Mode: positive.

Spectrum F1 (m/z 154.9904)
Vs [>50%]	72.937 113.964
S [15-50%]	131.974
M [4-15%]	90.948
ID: Likely inorganic or metal-containing ion. Observed at 1 s.

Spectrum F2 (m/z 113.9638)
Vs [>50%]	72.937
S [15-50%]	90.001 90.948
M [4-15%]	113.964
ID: Likely inorganic or metal-containing ion. Observed at 1 s.

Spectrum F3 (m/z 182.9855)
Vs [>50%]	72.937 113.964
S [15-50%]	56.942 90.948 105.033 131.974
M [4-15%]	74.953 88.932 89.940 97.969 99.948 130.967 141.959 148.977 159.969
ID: Likely inorganic or metal-containing ion. Observed at 1 s.

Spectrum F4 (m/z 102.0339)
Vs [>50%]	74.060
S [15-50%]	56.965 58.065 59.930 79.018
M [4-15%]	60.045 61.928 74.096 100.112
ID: No confident formula. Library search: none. Observed at 2 s.

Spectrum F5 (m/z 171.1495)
Vs [>50%]	72.044 [C3H6NO+ (C6H13N lost)] 89.071 [C3H9N2O+ (C6H10 lost)] 171.149 [precursor]
S [15-50%]	83.086 [C6H11+ (C3H8N2O lost)]
M [4-15%]	55.055 [C4H7+] 92.050 [C6H6N+ (C3H13NO lost)] 113.964
ID: Ion C9H19N2O+, likely [M+H]+ of C9H18N2O; structure open. Observed at 12 s.
Candidates for C9H18N2O [M+H]+, with the chance of each: 3-Cyclohexyl-1,1-dimethylurea, CN(C)C(=O)NC1CCCCC1: 0.28; none of these: 0.72

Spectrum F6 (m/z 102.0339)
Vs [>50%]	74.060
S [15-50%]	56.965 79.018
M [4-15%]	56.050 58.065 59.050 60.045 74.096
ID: No confident formula. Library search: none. Observed at 54 s.

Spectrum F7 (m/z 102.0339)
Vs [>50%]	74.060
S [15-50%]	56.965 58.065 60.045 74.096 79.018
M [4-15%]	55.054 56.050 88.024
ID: No confident formula. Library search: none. Observed at 109 s.

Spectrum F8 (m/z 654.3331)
Vs [>50%]	337.024 [C11H15O8P2+] 393.086 [C15H23O8P2+]
S [15-50%]	57.070 [C4H9+] 83.049 [C5H7O+] 119.086 [C9H11+] 147.117 [C11H15+] 239.047 [C11H12O4P+] 469.118 [C21H27O8P2+] 525.181 [C25H35O8P2+] 581.243 [C29H43O8P2+ (C4H11N lost)]
M [4-15%]	91.054 [C7H7+] 120.089 338.028 394.090 413.056 [C17H19O8P2+] 526.183
ID: Ion formula probably C33H54NO8P2+. Observed at 114 s.
Candidates for C33H50O8P2 [M+NH4]+, with the chance of each: CC(C)(C)c1ccc(OP2(=O)OCC3(CO2)COP(=O)(Oc2ccc(C(C)(C)C)cc2C(C)(C)C)OC3)c(C(C)(C)C)c1: 0.35; none of these: 0.65

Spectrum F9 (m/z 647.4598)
Vs [>50%]	57.070 [C4H9+] 147.117 [C11H15+] 291.115 [C16H20O3P+] 347.177 [C20H28O3P+]
S [15-50%]	235.052 [C12H12O3P+] 441.292
M [4-15%]	91.054 [C7H7+] 105.070 [C8H9+] 133.101 [C10H13+] 148.120 161.133 [C12H17+] 189.164 [C14H21+] 292.118 329.166 348.181 367.147 [C22H24O3P+] 385.229 647.460 [precursor]
ID: [M+H]+ of C42H63O3P; best candidate, uncertain: Irgafos 168, CC(C)(C)c1ccc(OP(Oc2ccc(C(C)(C)C)cc2C(C)(C)C)Oc2ccc(C(C)(C)C)cc2C(C)(C)C)c(C(C)(C)C)c1. Observed at 116 s.
Candidates for C42H63O3P [M+H]+, with the chance of each: Irgafos 168, CC(C)(C)c1ccc(OP(Oc2ccc(C(C)(C)C)cc2C(C)(C)C)Oc2ccc(C(C)(C)C)cc2C(C)(C)C)c(C(C)(C)C)c1: 0.51; tris(3,5-ditert-butylphenyl) phosphite, CC(C)(C)c1cc(OP(Oc2cc(C(C)(C)C)cc(C(C)(C)C)c2)Oc2cc(C(C)(C)C)cc(C(C)(C)C)c2)cc(C(C)(C)C)c1: 0.07; none of these: 0.42

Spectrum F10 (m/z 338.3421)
Vs [>50%]	57.070 [C4H9+] 69.070 [C5H9+] 83.086 [C6H11+] 97.101 [C7H13+]
S [15-50%]	55.055 [C4H7+] 67.054 [C5H7+] 71.086 [C5H11+] 81.070 [C6H9+] 85.101 [C6H13+] 93.070 [C7H9+] 95.086 [C7H11+] 97.065 [C6H9O+] 100.076 [C5H10NO+] 107.086 [C8H11+] 109.101 [C8H13+] 111.117 [C8H15+] 121.101 [C9H13+] 135.117 [C10H15+]
ID: Ion C22H44NO+, likely [M+H]+ of C22H43NO; structure open. Likely class: Fatty Acyls. Observed at 117 s.

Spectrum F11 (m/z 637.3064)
Vs [>50%]	57.070 [C4H9+] 337.023 [C11H15O8P2+]
S [15-50%]	83.049 [C5H7O+] 147.117 [C11H15+] 223.052 [C11H12O3P+] 239.047 [C11H12O4P+] 338.027 393.086 [C15H23O8P2+]
M [4-15%]	91.054 [C7H7+] 148.120 159.080 [C11H11O+] 163.016 [C5H8O4P+] 175.016 [C6H8O4P+] 394.090 469.118 [C21H27O8P2+] 470.122 525.182 [C25H35O8P2+] 526.183
ID: Ion formula probably C33H51O8P2+. A better scan would help confirm this. Observed at 117 s.
Candidates for C33H50O8P2 [M+H]+, with the chance of each: CC(C)(C)c1ccc(OP2OCC3(CO2)COP(Oc2ccc(C(C)(CO)CO)cc2C(C)(C)C)OC3)c(C(C)(C)C)c1 (in silico): 0.08; CC(C)(C)c1ccc(OP2(=O)OCC3(CO2)COP(=O)(Oc2ccc(C(C)(C)C)cc2C(C)(C)C)OC3)c(C(C)(C)C)c1: 0.07; none of these: 0.85

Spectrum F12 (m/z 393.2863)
Vs [>50%]	376.259 [C21H34N3O3+ (NH3 lost)]
S [15-50%]	302.186
M [4-15%]	57.070 [C4H9+] 209.129 [C11H17N2O2+] 292.202 [C16H26N3O2+] 293.185 [C16H25N2O3+] 377.263
ID: [M+NH4]+ of C21H33N3O3; best candidate, uncertain: CC(C)(C)C(=O)Nc1cc(NC(=O)C(C)(C)C)cc(NC(=O)C(C)(C)C)c1. Likely class: Benzene and substituted derivatives. Observed at 120 s.
Candidates for C21H33N3O3 [M+NH4]+, with the chance of each: CC(C)(C)C(=O)Nc1cc(NC(=O)C(C)(C)C)cc(NC(=O)C(C)(C)C)c1: 0.67; N-[3,5-bis(2-methylbutanoylamino)phenyl]-2-methylbutanamide, CCC(C)C(=O)Nc1cc(NC(=O)C(C)CC)cc(NC(=O)C(C)CC)c1: 0.05; none of these: 0.28

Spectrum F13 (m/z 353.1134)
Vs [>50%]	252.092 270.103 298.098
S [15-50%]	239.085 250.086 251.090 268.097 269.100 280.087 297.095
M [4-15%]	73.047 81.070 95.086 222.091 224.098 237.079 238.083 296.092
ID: Ion formula C19H17N2O5+; adduct and structure open. A better scan would help confirm this. Much of the strong signal is not assigned to this ion. Observed at 120 s.

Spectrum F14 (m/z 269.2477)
Vs [>50%]	57.070 [C4H9+] 67.054 [C5H7+] 69.070 [C5H9+] 71.086 [C5H11+] 81.070 [C6H9+] 93.070 [C7H9+] 95.086 [C7H11+]
S [15-50%]	55.055 [C4H7+] 58.073 72.089 83.085 [C6H11+] 96.089 107.085 [C8H11+] 109.101 [C8H13+] 119.086 [C9H11+] 121.101 [C9H13+] 133.101 [C10H13+] 157.102
ID: Ion C17H33O2+, likely [M+H]+ of C17H32O2; structure open. Observed at 120 s.

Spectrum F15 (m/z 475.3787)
Vs [>50%]	57.070 [C4H9+] 71.086 [C5H11+] 85.101 [C6H13+]
S [15-50%]	57.034 [C3H5O+] 67.054 [C5H7+] 69.070 [C5H9+] 81.070 [C6H9+] 83.086 [C6H11+] 95.086 [C7H11+] 97.101 [C7H13+] 100.112 109.101 [C8H13+] 251.047 341.305 [C21H41O3+] 376.260
M [4-15%]	55.054 [C4H7+] 217.102 307.109
ID: Ion formula probably C30H51O4+. Observed at 121 s.

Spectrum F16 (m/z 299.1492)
Vs [>50%]	69.034 [C4H5O+] 107.085 [C8H11+] 135.080 [C9H11O+]
S [15-50%]	57.070 [C4H9+] 71.086 [C5H11+] 83.049 [C5H7O+] 85.028 [C4H5O2+] 95.086 [C7H11+] 111.044 [C6H7O2+]
M [4-15%]	55.055 [C4H7+] 57.034 [C3H5O+] 61.029 [C2H5O2+] 69.070 [C5H9+] 71.049 [C4H7O+] 81.070 [C6H9+] 83.085 [C6H11+] 103.039 [C4H7O3+] 129.055 [C6H9O3+]
ID: Ion C15H23O6+, likely [M+H]+ of C15H22O6; structure open. Observed at 121 s.

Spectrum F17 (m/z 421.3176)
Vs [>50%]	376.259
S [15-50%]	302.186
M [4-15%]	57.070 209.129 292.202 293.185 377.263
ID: Losses from the precursor: C2H7N to 376.259. Fragments with one fitting formula: 57.070 C4H9+. Ranked ion formulas (unconfirmed): C23H41N4O3+, score 0.34. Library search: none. Observed at 121 s.

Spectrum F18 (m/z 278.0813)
Vs [>50%]	195.081 [C14H11O+ (C3HNO2 lost)] 222.091 [C15H12NO+ (C2O2 lost)] 237.078 [C15H11NO2+•] 250.086 [C16H12NO2+ (CO lost)]
S [15-50%]	238.086 268.097
M [4-15%]	116.050 [C8H6N+] 117.057 [C8H7N+•] 181.065 [C13H9O+ (C4H3NO2 lost)] 194.097 [C14H12N+ (C3O3 lost)] 223.095 234.092 [C16H12NO+ (CO2 lost)] 251.090 252.102
ID: Ion formula probably C17H12NO3+. Observed at 122 s.

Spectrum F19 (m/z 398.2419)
Vs [>50%]	398.241 [precursor]
S [15-50%]	119.086 [C9H11+]
W [<4%]	57.070 [C4H9+] 69.033 [C4H5O+] 83.049 [C5H7O+] 107.086 [C8H11+] 120.089
ID: [M+Na]+ of C21H33N3O3; best candidate, uncertain: CC(C)(C)C(=O)Nc1cc(NC(=O)C(C)(C)C)cc(NC(=O)C(C)(C)C)c1. Likely class: Benzene and substituted derivatives. This ion alone may not settle the call. Observed at 122 s.

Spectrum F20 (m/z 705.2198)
Vs [>50%]	296.092 [C17H14NO4+]
S [15-50%]	268.097 [C16H14NO3+]
M [4-15%]	250.086 [C16H12NO2+] 269.100 278.081 [C17H12NO3+] 297.095 307.107 [C18H15N2O3+]
ID: [2M+H]+ of C19H16N2O5; best candidate, uncertain: Roxadustat, Cc1nc(C(=O)NCC(=O)O)c(O)c2ccc(Oc3ccccc3)cc12. This ion alone may not settle the call. Observed at 122 s.

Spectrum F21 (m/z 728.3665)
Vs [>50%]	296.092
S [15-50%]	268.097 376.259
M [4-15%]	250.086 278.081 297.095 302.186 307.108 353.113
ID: No confident formula. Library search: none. Observed at 123 s.

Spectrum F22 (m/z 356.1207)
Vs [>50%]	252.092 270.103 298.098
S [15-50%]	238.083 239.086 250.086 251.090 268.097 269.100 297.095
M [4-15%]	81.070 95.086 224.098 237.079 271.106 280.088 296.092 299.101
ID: Fragments with one fitting formula: 95.086 C7H11+, 81.070 C6H9+. No confident formula. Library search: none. Observed at 124 s.

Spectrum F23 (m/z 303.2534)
Vs [>50%]	57.070 [C4H9+] 71.086 [C5H11+] 95.086 [C7H11+]
S [15-50%]	67.054 [C5H7+] 69.070 [C5H9+] 81.070 [C6H9+] 85.101 [C6H13+] 109.101 [C8H13+]
M [4-15%]	55.055 [C4H7+] 57.034 [C3H5O+] 83.086 [C6H11+] 91.054 [C7H7+] 93.070 [C7H9+] 105.070 [C8H9+] 107.085 [C8H11+] 119.086 [C9H11+] 121.101 [C9H13+] 135.117 [C10H15+]
ID: Ion C17H35O4+, likely [M+H]+ of C17H34O4; structure open. Likely class: Glycerolipids. Observed at 124 s.

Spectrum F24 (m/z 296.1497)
Vs [>50%]	79.054 [C6H7+] 93.070 [C7H9+] 250.086 268.097
S [15-50%]	55.055 [C4H7+] 84.044 [C4H6NO+] 91.054 [C7H7+] 121.101 [C9H13+] 130.050 [C5H8NO3+] 131.086 [C10H11+] 133.065 [C9H9O+] 222.092 237.078 278.081
M [4-15%]	67.054 [C5H7+] 105.070 [C8H9+] 107.085 [C8H11+] 238.086
ID: Ion C15H22NO5+, likely [M+H]+ of C15H21NO5; structure open. Observed at 130 s.

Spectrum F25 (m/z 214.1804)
Vs [>50%]	95.086 [C7H11+] 141.001
S [15-50%]	53.039 [C4H5+] 57.070 [C4H9+] 67.054 [C5H7+] 69.070 [C5H9+] 81.070 [C6H9+] 83.086 [C6H11+] 109.101 [C8H13+]
M [4-15%]	55.055 [C4H7+] 79.054 [C6H7+] 85.065 [C5H9O+] 88.076 95.049 [C6H7O+] 97.065 [C6H9O+] 133.101 [C10H13+ (C2H11NO2 lost)] 158.027 161.133 [C12H17+ (2 H2O + NH3 lost)]
ID: Ion C12H24NO2+, likely [M+NH4]+ of C12H20O2; structure open. Observed at 130 s.

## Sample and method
Organism or sample type: Mus musculus
Preparation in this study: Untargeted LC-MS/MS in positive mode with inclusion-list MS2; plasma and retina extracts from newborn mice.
Method: positive mode LC-MS/MS
Title: MetaboLights MTBLS856 - GNPS Serine and 1-carbon metabolism are required for HIF-mediated protection against retinopathy of prematurity.
